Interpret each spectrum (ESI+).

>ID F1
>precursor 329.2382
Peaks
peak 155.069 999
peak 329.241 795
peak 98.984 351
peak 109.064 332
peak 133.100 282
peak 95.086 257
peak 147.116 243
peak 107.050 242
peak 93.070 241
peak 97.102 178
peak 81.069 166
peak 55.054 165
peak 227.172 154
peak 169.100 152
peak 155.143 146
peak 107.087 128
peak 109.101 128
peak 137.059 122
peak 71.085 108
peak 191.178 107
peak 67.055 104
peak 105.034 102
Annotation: By mass alone: 109.101 C8H13+, 107.087 C8H11+, 97.102 C7H13+, 95.086 C7H11+, 93.070 C7H9+, 71.085 C5H11+, 67.055 C5H7+, 55.054 C4H7+.

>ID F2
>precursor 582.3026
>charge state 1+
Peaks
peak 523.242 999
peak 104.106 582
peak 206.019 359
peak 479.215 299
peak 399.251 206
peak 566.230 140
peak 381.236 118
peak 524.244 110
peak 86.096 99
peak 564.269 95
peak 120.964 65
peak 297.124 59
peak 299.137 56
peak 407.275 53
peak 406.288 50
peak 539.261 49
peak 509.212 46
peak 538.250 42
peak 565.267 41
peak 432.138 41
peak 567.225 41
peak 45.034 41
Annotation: By mass alone: 104.106 C5H14NO+, 86.096 C5H12N+. Possible markers: 104.106 (choline).

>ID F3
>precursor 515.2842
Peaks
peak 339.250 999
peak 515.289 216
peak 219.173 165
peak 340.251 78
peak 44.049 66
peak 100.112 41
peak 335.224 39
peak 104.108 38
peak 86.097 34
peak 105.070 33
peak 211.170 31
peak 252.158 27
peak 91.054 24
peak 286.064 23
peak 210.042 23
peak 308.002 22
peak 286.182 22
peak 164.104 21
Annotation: Precursor loses C6H8O6 to 339.250. By mass alone: 44.049 C2H6N+.

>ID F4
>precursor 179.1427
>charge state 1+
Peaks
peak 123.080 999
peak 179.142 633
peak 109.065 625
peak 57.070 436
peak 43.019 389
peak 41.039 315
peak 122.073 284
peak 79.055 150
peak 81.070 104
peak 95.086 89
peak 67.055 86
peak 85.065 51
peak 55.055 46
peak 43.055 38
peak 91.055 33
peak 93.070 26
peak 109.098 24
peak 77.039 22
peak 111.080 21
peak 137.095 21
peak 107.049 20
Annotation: Likely formula C12H18O ([M+H]+, ion C12H19O+).
Fragment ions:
  179.142 precursor
  123.080 C8H11O+ (C4H8 lost)
  109.065 C7H9O+ (C5H10 lost)
  95.086 C7H11+ (C5H8O lost)
  85.065 C5H9O+ (C7H10 lost)
  81.070 C6H9+ (C6H10O lost)
  79.055 C6H7+
  67.055 C5H7+
  57.070 C4H9+
  55.055 C4H7+
  43.019 C2H3O+
  41.039 C3H5+

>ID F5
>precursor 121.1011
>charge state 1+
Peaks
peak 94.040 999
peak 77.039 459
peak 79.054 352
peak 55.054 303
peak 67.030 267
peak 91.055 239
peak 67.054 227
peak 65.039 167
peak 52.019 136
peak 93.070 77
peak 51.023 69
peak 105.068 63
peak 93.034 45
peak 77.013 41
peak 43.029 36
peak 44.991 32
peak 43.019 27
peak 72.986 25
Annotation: Ion formula C9H13+; adduct and structure open.
Fragment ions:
  93.070 C7H9+ (C2H4 lost)
  91.055 C7H7+ (C2H6 lost)
  79.054 C6H7+ (C3H6 lost)
  77.039 C6H5+ (C3H8 lost)
  67.054 C5H7+ (C4H6 lost)
  65.039 C5H5+ (C4H8 lost)
  55.054 C4H7+ (C5H6 lost)
  51.023 C4H3+ (C5H10 lost)

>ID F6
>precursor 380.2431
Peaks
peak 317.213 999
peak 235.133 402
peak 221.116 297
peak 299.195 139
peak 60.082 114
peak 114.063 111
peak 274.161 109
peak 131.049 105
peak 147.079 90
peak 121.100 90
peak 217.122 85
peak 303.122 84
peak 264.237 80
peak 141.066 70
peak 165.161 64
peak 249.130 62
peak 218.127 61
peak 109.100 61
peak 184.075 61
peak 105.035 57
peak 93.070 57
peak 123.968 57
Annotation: Likely formula C21H33NO5 ([M+H]+, ion C21H34NO5+).

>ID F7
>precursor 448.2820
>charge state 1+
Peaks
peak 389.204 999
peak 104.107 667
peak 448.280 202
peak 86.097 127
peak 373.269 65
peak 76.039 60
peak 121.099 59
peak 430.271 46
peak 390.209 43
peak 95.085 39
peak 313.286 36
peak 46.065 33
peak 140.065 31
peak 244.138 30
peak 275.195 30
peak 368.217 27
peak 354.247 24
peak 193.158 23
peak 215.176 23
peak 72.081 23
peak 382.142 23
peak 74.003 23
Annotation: By mass alone: 104.107 C5H14NO+, 86.097 C5H12N+, 76.039 C2H6NO2+. Possible markers: 104.107 (choline). Tentative formulas, best first: C24H38N3O5+ (score 0.13, explains 83%).

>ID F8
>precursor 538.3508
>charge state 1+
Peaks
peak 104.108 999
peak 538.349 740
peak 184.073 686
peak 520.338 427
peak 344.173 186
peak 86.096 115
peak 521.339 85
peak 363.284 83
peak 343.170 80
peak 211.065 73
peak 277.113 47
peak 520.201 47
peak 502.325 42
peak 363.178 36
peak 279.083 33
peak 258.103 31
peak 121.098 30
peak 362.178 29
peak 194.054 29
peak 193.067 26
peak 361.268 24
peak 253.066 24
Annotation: Probably LPC 18:1;O, C26H52NO8P, as [M+H]+.
Fragment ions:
  538.349 precursor
  520.338 C26H51NO7P+ (H2O lost)
  502.325 C26H49NO6P+ (2 H2O lost)
  184.073 C5H15NO4P+
  104.108 C5H14NO+
  86.096 C5H12N+

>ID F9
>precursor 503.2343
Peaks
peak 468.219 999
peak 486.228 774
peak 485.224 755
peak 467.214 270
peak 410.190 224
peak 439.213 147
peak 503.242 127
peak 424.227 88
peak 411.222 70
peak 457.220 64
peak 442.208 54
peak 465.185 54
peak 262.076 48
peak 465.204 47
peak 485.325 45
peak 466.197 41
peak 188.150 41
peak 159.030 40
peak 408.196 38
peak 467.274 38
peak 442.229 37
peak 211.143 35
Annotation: Precursor loses H2O to 485.224, 2 H2O to 467.214. Tentative formulas, best first: C21H35N4O10+ (score 0.25, explains 83%).

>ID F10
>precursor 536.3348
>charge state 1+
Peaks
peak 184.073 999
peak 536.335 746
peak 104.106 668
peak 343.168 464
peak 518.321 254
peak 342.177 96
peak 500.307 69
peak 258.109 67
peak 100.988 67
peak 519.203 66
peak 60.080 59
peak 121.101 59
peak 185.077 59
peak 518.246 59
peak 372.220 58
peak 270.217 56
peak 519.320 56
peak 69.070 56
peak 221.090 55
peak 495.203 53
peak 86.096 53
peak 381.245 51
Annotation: Likely formula C26H50NO8P ([M+H]+, ion C26H51NO8P+). Likely class: Glycerophospholipids.
Fragment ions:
  536.335 precursor
  518.321 C26H49NO7P+ (H2O lost)
  258.109 C8H21NO6P+
  184.073 C5H15NO4P+
  121.101 C9H13+
  104.106 C5H14NO+
  86.096 C5H12N+
  69.070 C5H9+
  60.080 C3H10N+

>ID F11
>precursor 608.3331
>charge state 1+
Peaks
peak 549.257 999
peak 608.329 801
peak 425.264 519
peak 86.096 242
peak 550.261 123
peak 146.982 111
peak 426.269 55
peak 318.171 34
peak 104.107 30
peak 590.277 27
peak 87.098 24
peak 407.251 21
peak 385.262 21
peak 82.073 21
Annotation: Probably PC 22:4, C30H52NO8P, as [M+Na]+.
Fragment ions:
  608.329 precursor
  549.257 C27H43NaO8P+ (C3H9N lost)
  146.982 C2H5NaO4P+
  86.096 C5H12N+

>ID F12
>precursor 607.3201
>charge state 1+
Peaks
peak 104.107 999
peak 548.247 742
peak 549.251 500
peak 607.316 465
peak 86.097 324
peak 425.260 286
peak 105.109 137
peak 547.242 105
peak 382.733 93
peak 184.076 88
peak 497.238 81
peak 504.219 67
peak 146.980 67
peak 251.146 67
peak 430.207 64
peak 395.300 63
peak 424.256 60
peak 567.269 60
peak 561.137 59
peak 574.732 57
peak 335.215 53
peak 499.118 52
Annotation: Precursor loses C3H9N to 548.247. By mass alone: 104.107 C5H14NO+, 86.097 C5H12N+. Possible markers: 104.107 (choline).

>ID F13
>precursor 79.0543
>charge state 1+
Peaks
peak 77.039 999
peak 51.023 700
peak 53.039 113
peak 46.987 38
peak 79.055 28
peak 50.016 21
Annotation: Tentative composition C6H7+.

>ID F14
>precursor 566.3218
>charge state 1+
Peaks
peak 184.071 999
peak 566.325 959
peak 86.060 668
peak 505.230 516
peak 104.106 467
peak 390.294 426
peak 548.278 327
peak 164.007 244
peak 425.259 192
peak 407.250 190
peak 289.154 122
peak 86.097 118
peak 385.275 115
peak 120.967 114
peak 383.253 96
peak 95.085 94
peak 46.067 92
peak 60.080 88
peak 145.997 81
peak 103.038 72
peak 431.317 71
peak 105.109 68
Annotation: By mass alone: 104.106 C5H14NO+, 103.038 C4H7O3+, 95.085 C7H11+, 86.097 C5H12N+, 86.060 C4H8NO+, 60.080 C3H10N+. Possible markers: 104.106 (choline).

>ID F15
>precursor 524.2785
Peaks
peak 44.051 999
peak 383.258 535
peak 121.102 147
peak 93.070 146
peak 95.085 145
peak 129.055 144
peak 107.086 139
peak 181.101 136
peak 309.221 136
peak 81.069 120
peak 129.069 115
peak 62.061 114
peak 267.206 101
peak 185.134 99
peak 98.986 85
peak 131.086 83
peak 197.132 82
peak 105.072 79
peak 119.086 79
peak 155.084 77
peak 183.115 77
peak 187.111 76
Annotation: Precursor loses C2H8NO4P to 383.258. By mass alone: 131.086 C10H11+, 129.069 C10H9+, 129.055 C6H9O3+, 121.102 C9H13+, 119.086 C9H11+, 107.086 C8H11+, 95.085 C7H11+, 93.070 C7H9+, 62.061 C2H8NO+.

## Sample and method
Source: Homo sapiens
Instrument: 6545 Q-TOF LC/MS
Study: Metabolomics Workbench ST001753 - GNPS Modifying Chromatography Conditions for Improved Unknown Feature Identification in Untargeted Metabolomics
Keywords: GNPS
